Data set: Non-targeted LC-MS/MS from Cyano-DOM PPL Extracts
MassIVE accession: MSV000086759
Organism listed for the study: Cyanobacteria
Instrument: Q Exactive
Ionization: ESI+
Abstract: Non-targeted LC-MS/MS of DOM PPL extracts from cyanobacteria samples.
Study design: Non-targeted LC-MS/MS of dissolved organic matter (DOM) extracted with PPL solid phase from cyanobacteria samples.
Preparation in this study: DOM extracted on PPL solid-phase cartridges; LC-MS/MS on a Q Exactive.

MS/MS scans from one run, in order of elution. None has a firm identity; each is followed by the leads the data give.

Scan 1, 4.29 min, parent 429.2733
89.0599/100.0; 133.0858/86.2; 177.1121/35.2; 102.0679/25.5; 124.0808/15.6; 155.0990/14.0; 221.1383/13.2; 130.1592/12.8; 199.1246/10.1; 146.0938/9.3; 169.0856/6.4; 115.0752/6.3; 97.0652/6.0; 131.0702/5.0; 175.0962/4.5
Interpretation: Low-mass fragments fit 130.1592 C8H20N+, 97.0652 C6H9O+, 89.0599 C4H9O2+.

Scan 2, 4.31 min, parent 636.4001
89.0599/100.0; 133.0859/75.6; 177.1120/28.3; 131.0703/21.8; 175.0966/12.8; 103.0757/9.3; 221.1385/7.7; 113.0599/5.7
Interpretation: Low-mass fragments fit 113.0599 C6H9O2+, 103.0757 C5H11O2+, 89.0599 C4H9O2+. Candidate ion formulas, none certain: C35H59NO7P+ (score 0.12, explains 93%).

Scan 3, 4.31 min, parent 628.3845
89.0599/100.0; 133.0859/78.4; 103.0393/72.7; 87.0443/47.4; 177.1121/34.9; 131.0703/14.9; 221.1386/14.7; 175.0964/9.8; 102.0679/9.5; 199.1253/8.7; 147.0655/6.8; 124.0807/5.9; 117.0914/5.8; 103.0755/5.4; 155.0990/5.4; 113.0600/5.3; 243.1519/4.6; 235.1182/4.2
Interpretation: Low-mass fragments fit 117.0914 C6H13O2+, 113.0600 C6H9O2+, 103.0755 C5H11O2+, 103.0393 C4H7O3+, 89.0599 C4H9O2+, 87.0443 C4H7O2+. Candidate ion formulas, none certain: C36H54NO8+ (score 0.47, explains 88%); C29H59NO11P+ (score 0.12, explains 97%).

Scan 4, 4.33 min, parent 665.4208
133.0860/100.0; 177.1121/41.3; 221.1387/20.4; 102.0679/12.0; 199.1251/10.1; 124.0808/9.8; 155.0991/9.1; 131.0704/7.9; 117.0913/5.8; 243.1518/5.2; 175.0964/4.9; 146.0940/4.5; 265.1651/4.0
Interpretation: Low-mass fragments fit 131.0704 C6H11O3+, 117.0913 C6H13O2+.

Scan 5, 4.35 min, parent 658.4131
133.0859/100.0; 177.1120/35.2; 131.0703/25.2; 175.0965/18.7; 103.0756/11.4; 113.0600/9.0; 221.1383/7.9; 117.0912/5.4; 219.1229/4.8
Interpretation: Low-mass fragments fit 117.0912 C6H13O2+, 113.0600 C6H9O2+, 103.0756 C5H11O2+.

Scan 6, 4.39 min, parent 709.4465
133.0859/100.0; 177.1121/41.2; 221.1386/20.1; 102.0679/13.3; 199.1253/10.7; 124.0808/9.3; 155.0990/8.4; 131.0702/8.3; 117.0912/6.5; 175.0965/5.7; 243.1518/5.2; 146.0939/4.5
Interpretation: Low-mass fragments fit 117.0912 C6H13O2+. Candidate ion formulas, none certain: C39H66O9P+ (score 0.19, explains 95%).

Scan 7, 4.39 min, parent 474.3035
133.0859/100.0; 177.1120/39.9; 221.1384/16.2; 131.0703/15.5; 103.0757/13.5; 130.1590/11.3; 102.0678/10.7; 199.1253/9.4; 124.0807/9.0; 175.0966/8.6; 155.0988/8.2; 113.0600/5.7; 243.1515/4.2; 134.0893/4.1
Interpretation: Low-mass fragments fit 130.1590 C8H20N+, 113.0600 C6H9O2+, 103.0757 C5H11O2+.

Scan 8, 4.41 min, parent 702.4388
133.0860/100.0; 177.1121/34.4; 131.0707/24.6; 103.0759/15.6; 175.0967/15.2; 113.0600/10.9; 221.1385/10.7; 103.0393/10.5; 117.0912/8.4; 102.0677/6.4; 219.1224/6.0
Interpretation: Low-mass fragments fit 131.0707 C6H11O3+, 117.0912 C6H13O2+, 113.0600 C6H9O2+, 103.0759 C5H11O2+, 103.0393 C4H7O3+. Candidate ion formulas, none certain: C43H60NO7+ (score 0.33, explains 91%).

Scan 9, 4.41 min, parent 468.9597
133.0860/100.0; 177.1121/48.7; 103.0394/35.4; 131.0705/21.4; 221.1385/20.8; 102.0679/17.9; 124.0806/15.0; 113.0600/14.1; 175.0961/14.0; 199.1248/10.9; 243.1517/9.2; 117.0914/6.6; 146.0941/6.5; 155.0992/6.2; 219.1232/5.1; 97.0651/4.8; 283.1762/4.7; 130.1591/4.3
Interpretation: Low-mass fragments fit 131.0705 C6H11O3+, 117.0914 C6H13O2+, 113.0600 C6H9O2+, 103.0394 C4H7O3+.

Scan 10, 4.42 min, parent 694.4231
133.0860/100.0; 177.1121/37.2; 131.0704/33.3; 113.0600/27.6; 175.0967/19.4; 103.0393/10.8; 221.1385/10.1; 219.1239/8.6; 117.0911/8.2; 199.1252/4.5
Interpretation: Ion C30H64NO16+, likely [M+NH4]+ of C30H60O16; structure open.
Fragment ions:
  m/z 221.1385 C10H21O5+
  m/z 219.1239 C10H19O5+
  m/z 177.1121 C8H17O4+
  m/z 175.0967 C8H15O4+
  m/z 131.0704 C6H11O3+
  m/z 117.0911 C6H13O2+
  m/z 113.0600 C6H9O2+
  m/z 103.0393 C4H7O3+

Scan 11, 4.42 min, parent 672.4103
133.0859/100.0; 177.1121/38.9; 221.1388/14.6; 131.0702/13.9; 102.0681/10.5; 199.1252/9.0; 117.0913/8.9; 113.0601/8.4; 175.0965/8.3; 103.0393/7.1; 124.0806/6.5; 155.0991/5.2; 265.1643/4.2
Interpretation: Low-mass fragments fit 117.0913 C6H13O2+, 113.0601 C6H9O2+, 103.0393 C4H7O3+. Candidate ion formulas, none certain: C31H63NO12P+ (score 0.24, explains 96%).

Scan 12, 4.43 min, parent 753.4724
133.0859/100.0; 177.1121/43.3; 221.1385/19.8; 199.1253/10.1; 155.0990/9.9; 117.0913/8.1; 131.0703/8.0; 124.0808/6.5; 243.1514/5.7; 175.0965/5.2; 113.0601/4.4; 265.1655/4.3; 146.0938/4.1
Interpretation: Candidate ion formulas, none certain: C41H70O10P+ (score 0.58, explains 96%). Top candidate: [M+H]+ of C41H69O10P. Under C41H70O10P+: fragments: 265.1655 C12H25O6+, 175.0965 C8H15O4+, 131.0703 C6H11O3+, 117.0913 C6H13O2+, 113.0601 C6H9O2+.

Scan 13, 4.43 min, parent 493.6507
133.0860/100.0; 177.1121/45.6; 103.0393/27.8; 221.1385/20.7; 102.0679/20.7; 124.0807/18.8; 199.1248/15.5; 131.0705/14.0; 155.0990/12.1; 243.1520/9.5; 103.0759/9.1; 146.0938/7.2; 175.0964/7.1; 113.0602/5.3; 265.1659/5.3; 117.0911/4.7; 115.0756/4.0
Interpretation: Low-mass fragments fit 131.0705 C6H11O3+, 113.0602 C6H9O2+, 103.0759 C5H11O2+, 103.0393 C4H7O3+.

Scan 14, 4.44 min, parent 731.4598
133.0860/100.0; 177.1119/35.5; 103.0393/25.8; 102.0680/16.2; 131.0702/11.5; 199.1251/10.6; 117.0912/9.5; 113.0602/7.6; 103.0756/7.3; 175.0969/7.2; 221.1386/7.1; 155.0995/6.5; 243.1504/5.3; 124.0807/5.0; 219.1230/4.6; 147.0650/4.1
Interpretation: Low-mass fragments fit 117.0912 C6H13O2+, 113.0602 C6H9O2+, 103.0756 C5H11O2+, 103.0393 C4H7O3+.

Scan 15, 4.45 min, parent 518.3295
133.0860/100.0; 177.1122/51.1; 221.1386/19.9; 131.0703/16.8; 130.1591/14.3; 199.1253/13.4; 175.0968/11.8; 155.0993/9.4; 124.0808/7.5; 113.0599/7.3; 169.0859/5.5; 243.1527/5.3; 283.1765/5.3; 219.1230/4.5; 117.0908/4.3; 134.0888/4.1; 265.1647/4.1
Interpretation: Low-mass fragments fit 130.1591 C8H20N+, 113.0599 C6H9O2+.

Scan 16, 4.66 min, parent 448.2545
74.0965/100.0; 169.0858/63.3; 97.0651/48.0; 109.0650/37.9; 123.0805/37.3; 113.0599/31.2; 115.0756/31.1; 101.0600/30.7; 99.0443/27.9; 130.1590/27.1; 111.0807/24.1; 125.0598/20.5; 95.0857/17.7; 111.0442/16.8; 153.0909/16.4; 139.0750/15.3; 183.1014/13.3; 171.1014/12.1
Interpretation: Tentative composition C19H39NNaO9+. This ion alone may not settle the call.
Fragment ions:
  m/z 183.1014 C10H15O3+
  m/z 171.1014 C9H15O3+
  m/z 169.0858 C9H13O3+
  m/z 153.0909 C9H13O2+
  m/z 139.0750 C8H11O2+
  m/z 130.1590 C8H20N+
  m/z 125.0598 C7H9O2+
  m/z 123.0805 C8H11O+
  m/z 115.0756 C6H11O2+
  m/z 113.0599 C6H9O2+
  m/z 111.0807 C7H11O+
  m/z 111.0442 C6H7O2+
  m/z 109.0650 C7H9O+
  m/z 101.0600 C5H9O2+
  m/z 99.0443 C5H7O2+
  m/z 97.0651 C6H9O+
  m/z 95.0857 C7H11+
  m/z 74.0965 C4H12N+

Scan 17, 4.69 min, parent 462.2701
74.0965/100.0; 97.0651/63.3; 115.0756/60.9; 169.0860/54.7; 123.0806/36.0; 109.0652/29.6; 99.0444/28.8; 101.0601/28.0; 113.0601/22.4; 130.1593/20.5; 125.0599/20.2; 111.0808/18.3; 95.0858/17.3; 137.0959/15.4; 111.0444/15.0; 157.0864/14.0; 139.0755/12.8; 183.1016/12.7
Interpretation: Candidate ion formulas, none certain: C22H40NO9+ (score 0.76, explains 100%). Under C22H40NO9+: fragment formulas: 183.1016 C10H15O3+, 169.0860 C9H13O3+, 157.0864 C8H13O3+, 139.0755 C8H11O2+, 137.0959 C9H13O+, 125.0599 C7H9O2+, 123.0806 C8H11O+, 115.0756 C6H11O2+, 113.0601 C6H9O2+, 111.0808 C7H11O+, 111.0444 C6H7O2+, 109.0652 C7H9O+, 101.0601 C5H9O2+, 99.0444 C5H7O2+, 97.0651 C6H9O+, 95.0858 C7H11+.

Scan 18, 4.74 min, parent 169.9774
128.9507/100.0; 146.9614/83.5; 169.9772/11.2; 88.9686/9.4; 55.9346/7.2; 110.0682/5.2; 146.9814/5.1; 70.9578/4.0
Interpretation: Reads as inorganic or metal-containing ion.

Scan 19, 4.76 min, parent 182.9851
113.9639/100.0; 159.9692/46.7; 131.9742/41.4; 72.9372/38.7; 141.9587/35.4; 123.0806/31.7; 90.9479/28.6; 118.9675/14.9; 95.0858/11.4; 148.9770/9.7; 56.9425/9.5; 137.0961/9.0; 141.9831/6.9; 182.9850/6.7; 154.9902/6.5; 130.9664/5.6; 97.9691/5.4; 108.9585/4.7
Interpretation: Reads as inorganic or metal-containing ion.

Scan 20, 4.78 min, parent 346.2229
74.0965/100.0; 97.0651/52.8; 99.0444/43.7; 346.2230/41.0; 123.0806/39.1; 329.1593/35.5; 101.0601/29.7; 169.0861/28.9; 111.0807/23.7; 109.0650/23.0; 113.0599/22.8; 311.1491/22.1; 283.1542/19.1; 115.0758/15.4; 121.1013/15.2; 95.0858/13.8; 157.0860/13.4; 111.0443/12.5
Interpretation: Tentative composition C17H32NO6+. This scan alone may not settle the call.
Fragment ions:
  m/z 346.2230 C17H32NO6+ (precursor)
  m/z 283.1542 C15H23O5+ loss of C2H9NO
  m/z 169.0861 C9H13O3+
  m/z 157.0860 C8H13O3+
  m/z 123.0806 C8H11O+
  m/z 121.1013 C9H13+
  m/z 115.0758 C6H11O2+
  m/z 113.0599 C6H9O2+
  m/z 111.0807 C7H11O+
  m/z 111.0443 C6H7O2+
  m/z 109.0650 C7H9O+
  m/z 101.0601 C5H9O2+
  m/z 99.0444 C5H7O2+
  m/z 97.0651 C6H9O+
  m/z 95.0858 C7H11+

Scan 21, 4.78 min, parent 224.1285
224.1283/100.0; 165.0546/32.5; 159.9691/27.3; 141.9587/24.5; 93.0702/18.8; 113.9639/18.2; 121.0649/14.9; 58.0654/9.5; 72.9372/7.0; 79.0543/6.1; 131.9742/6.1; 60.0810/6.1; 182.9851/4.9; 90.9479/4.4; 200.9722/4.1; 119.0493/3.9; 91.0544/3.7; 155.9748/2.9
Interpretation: Ion formula C12H18NO3+; adduct and structure open.

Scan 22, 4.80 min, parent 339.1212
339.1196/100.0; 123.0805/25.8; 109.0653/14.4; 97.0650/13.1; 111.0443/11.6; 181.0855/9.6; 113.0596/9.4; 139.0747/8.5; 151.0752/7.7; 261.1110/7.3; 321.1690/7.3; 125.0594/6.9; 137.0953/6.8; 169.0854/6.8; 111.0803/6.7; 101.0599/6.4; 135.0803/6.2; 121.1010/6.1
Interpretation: Ion C15H24KO6+, likely [M+K]+ of C15H24O6; structure open. This scan alone may not settle the call.
Fragment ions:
  m/z 339.1196 C15H24KO6+ (precursor)
  m/z 181.0855 C10H13O3+
  m/z 169.0854 C9H13O3+
  m/z 151.0752 C9H11O2+
  m/z 139.0747 C8H11O2+
  m/z 137.0953 C9H13O+
  m/z 135.0803 C9H11O+
  m/z 125.0594 C7H9O2+
  m/z 123.0805 C8H11O+
  m/z 121.1010 C9H13+
  m/z 113.0596 C6H9O2+
  m/z 111.0803 C7H11O+
  m/z 111.0443 C6H7O2+
  m/z 109.0653 C7H9O+
  m/z 101.0599 C5H9O2+
  m/z 97.0650 C6H9O+

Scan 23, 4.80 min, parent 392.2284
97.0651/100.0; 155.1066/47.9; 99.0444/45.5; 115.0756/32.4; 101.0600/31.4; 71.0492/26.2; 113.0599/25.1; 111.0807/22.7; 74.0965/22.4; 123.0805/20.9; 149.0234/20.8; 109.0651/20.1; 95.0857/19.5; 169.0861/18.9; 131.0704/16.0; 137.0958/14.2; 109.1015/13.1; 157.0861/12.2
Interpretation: Tentative composition C18H34NO8+.
Fragment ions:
  m/z 169.0861 C9H13O3+
  m/z 157.0861 C8H13O3+
  m/z 155.1066 C9H15O2+
  m/z 149.0234 C8H5O3+
  m/z 137.0958 C9H13O+
  m/z 131.0704 C6H11O3+
  m/z 123.0805 C8H11O+
  m/z 115.0756 C6H11O2+
  m/z 113.0599 C6H9O2+
  m/z 111.0807 C7H11O+
  m/z 109.1015 C8H13+
  m/z 109.0651 C7H9O+
  m/z 101.0600 C5H9O2+
  m/z 99.0444 C5H7O2+
  m/z 97.0651 C6H9O+
  m/z 95.0857 C7H11+
  m/z 71.0492 C4H7O+

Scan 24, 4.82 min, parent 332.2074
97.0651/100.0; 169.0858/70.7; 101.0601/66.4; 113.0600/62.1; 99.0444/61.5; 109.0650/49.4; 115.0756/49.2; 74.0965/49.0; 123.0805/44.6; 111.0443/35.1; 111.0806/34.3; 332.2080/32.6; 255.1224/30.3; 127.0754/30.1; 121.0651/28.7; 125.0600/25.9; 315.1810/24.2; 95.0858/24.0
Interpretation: Ion formula C16H30NO6+; adduct and structure open. This scan alone may not settle the call.
Fragment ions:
  m/z 332.2080 C16H30NO6+ (precursor)
  m/z 315.1810 C16H27O6+ loss of NH3
  m/z 255.1224 C13H19O5+ loss of C3H11NO
  m/z 169.0858 C9H13O3+
  m/z 127.0754 C7H11O2+
  m/z 125.0600 C7H9O2+
  m/z 123.0805 C8H11O+
  m/z 121.0651 C8H9O+
  m/z 115.0756 C6H11O2+
  m/z 113.0600 C6H9O2+
  m/z 111.0806 C7H11O+
  m/z 111.0443 C6H7O2+
  m/z 109.0650 C7H9O+
  m/z 101.0601 C5H9O2+
  m/z 99.0444 C5H7O2+
  m/z 97.0651 C6H9O+
  m/z 95.0858 C7H11+

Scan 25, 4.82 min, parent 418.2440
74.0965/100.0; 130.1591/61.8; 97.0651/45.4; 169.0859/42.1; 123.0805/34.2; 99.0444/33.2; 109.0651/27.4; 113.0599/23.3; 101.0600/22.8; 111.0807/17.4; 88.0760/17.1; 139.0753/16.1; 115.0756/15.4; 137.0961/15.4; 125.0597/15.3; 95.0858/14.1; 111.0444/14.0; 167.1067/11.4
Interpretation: Tentative composition C20H36NO8+.
Fragment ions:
  m/z 169.0859 C9H13O3+
  m/z 167.1067 C10H15O2+
  m/z 139.0753 C8H11O2+
  m/z 137.0961 C9H13O+
  m/z 125.0597 C7H9O2+
  m/z 123.0805 C8H11O+
  m/z 115.0756 C6H11O2+
  m/z 113.0599 C6H9O2+
  m/z 111.0807 C7H11O+
  m/z 111.0444 C6H7O2+
  m/z 109.0651 C7H9O+
  m/z 101.0600 C5H9O2+
  m/z 99.0444 C5H7O2+
  m/z 97.0651 C6H9O+
  m/z 95.0858 C7H11+
